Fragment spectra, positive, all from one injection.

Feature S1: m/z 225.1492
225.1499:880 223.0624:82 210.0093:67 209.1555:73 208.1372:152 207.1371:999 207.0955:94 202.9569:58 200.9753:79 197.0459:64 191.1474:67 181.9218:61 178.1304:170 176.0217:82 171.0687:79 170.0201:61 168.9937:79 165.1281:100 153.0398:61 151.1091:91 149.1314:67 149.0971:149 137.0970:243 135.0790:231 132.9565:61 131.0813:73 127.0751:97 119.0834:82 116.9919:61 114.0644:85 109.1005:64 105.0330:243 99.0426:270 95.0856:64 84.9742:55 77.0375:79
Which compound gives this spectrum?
Candidate ion formulas, none certain: C13H21O3+ 0.84. If right, neutral C13H20O3, [M+H]+. If C13H21O3+: peaks explained: 207.1371 C13H19O2+, 165.1281 C11H17O+, 149.1314 C11H17+, 127.0751 C7H11O2+, 109.1005 C8H13+, 105.0330 C7H5O+, 95.0856 C7H11+, 77.0375 C6H5+. Mass differences fit C2H4O2 to 165.1281. It comes off at 3.0 min.

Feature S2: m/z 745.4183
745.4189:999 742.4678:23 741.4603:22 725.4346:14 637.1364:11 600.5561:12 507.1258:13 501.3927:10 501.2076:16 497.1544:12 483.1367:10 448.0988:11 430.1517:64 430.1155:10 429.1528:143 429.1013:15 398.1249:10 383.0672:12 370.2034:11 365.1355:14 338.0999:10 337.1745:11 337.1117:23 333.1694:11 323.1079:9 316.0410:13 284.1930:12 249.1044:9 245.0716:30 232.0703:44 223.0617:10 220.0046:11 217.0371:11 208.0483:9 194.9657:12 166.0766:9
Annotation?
Tentative composition C32H66NaO17+. This ion alone may not settle the call. It comes off at 3.0 min.

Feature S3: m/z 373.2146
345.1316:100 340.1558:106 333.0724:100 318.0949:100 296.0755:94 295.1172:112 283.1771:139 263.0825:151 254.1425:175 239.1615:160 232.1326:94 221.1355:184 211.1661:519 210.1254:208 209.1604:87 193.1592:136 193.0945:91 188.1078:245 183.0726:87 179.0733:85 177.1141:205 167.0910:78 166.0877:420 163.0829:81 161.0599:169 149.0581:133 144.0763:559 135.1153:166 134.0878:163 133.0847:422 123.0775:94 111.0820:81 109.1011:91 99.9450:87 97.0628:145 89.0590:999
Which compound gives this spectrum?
Fragments with one fitting formula: 144.0763 C5H10N3O2+, 109.1011 C8H13+, 89.0590 C4H9O2+. Often a marker: 89.0590 (polyethylene glycol unit); isomers are possible. It comes off at 3.0 min.

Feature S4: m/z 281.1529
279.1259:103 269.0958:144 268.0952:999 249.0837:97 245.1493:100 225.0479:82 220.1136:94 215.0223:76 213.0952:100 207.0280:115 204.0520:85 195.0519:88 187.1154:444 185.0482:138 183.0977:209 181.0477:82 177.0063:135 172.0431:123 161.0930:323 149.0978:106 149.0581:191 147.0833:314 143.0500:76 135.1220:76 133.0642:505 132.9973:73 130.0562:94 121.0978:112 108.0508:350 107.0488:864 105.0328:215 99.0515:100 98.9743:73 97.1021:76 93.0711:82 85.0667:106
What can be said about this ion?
The ion is C19H21O2+. This scan alone may not settle the call. Much of the strong signal is not assigned to this ion. It comes off at 3.0 min.

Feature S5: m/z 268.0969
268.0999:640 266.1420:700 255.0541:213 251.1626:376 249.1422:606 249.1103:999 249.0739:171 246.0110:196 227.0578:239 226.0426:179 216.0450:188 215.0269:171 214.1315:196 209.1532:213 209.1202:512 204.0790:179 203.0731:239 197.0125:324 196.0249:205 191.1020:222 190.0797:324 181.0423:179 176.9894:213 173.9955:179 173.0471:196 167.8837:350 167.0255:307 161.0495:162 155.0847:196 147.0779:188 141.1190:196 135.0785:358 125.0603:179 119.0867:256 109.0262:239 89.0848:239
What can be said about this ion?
Tentative composition C16H14NO3+. This scan alone may not settle the call. It comes off at 3.0 min.

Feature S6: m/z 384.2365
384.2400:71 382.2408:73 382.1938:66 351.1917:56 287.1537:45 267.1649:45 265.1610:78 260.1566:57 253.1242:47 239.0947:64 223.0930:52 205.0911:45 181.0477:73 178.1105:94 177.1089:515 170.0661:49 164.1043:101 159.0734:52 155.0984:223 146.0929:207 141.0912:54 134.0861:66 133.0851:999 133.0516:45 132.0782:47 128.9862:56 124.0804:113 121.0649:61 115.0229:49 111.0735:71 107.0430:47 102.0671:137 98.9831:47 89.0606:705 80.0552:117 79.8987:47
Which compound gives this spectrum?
Tentative composition C20H34NO6+. This scan alone may not settle the call. It comes off at 3.1 min.
Fragment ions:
- 89.0606: C4H9O2+
- 121.0649: C8H9O+
- 133.0851: C6H13O3+
- 141.0912: C8H13O2+
- 170.0661: C4H12NO6+
- 384.2400: C20H34NO6+ (precursor)

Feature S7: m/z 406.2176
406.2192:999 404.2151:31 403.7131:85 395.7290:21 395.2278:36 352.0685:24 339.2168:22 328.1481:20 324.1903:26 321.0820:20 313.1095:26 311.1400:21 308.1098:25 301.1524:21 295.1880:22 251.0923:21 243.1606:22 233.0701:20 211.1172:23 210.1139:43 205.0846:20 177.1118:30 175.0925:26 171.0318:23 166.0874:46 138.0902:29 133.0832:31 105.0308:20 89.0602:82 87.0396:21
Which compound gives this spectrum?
Tentative composition C20H33NNaO6+. This ion alone may not settle the call. It comes off at 3.1 min.

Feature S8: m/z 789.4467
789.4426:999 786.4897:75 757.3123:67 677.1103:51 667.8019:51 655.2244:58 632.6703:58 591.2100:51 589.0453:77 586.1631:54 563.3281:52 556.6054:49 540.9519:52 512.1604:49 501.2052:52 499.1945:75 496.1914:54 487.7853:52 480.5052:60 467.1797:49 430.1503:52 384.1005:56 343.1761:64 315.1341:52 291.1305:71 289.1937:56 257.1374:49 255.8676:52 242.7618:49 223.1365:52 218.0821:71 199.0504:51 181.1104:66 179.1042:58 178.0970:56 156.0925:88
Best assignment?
Tentative composition C34H70NaO18+. This ion alone may not settle the call. It comes off at 3.1 min.

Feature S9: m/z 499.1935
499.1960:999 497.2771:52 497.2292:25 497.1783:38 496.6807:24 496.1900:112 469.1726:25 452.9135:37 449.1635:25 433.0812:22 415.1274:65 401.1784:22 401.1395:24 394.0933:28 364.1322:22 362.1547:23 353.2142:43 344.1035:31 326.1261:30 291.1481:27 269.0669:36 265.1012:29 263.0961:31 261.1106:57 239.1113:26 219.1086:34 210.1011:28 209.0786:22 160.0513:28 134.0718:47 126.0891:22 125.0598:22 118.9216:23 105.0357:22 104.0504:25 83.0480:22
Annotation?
Tentative composition C25H32NaO9+. This ion alone may not settle the call. It comes off at 3.1 min.

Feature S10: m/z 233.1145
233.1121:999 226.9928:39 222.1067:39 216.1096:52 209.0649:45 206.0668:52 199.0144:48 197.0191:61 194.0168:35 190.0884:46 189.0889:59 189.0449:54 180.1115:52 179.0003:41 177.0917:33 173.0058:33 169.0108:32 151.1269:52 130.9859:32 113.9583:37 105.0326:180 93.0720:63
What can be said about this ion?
Tentative composition C12H18NaO3+. This scan alone may not settle the call. It comes off at 3.1 min.

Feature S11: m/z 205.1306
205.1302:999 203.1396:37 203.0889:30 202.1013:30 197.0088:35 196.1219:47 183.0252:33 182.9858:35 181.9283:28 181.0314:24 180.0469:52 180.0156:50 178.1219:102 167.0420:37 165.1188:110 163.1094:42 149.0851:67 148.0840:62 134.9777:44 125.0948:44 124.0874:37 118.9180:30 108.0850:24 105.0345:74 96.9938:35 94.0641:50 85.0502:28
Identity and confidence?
The ion is C10H18N2NaO+. This scan alone may not settle the call. It comes off at 3.1 min.

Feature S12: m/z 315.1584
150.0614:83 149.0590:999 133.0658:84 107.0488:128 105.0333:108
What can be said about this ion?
Tentative composition C19H23O4+. It comes off at 3.1 min.
Fragment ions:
- 105.0333: C7H5O+
- 107.0488: C7H7O+
- 149.0590: C9H9O2+

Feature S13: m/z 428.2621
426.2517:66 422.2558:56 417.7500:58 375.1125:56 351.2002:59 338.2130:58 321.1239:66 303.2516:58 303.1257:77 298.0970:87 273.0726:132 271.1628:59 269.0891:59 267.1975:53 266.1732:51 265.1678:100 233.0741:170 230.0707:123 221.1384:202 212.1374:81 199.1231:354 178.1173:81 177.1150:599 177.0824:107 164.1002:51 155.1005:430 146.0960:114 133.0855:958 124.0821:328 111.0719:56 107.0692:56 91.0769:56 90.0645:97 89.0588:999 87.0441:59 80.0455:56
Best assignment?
Tentative composition C22H38NO7+. This scan alone may not settle the call. It comes off at 3.2 min.
Fragment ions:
- 87.0441: C4H7O2+
- 89.0588: C4H9O2+
- 107.0692: C4H11O3+
- 133.0855: C6H13O3+
- 146.0960: C10H12N+
- 177.1150: C11H15NO+•
- 221.1384: C10H21O5+
- 265.1678: C15H23NO3+•
- 266.1732: C15H24NO3+
- 303.2516: C17H35O4+

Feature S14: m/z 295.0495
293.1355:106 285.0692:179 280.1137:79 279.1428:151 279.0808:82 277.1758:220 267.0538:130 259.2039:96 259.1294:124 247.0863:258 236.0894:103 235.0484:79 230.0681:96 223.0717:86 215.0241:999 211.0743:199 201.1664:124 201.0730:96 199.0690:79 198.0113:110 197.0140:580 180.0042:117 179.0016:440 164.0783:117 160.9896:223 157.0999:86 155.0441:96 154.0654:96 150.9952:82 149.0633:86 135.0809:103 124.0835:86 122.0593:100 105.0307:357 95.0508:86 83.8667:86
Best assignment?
Candidate ion formulas, none certain: C11H11N4O4S+ 0.17. Mass differences fit CO to 267.0538. Fragments with one fitting formula: 155.0441 C6H7N2O3+, 135.0809 C9H11O+. It comes off at 3.2 min.

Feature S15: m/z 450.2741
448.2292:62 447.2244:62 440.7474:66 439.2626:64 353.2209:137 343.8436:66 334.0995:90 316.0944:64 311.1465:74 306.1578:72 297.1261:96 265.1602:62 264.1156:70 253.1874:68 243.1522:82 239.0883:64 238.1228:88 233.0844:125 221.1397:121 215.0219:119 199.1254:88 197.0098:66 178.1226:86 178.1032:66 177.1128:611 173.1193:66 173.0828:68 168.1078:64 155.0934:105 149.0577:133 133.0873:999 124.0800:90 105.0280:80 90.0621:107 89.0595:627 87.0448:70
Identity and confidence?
Fragments with one fitting formula: 89.0595 C4H9O2+, 87.0448 C4H7O2+. Often a marker: 89.0595 (polyethylene glycol unit); isomers are possible. It comes off at 3.2 min.

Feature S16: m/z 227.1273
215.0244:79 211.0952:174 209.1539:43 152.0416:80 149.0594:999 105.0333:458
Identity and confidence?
C12H19O4+; most likely C12H18O4 as [M+H]+. No structure assigned. This scan alone may not settle the call. It comes off at 3.2 min.
Fragment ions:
- 105.0333: C7H5O+
- 149.0594: C9H9O2+ (C3H10O2 lost)
- 211.0952: C11H15O4+ (CH4 lost)

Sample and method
Sample origin: Homo sapiens
Acquired on: maXis
Material: feces
Data set: Danone fermentation study
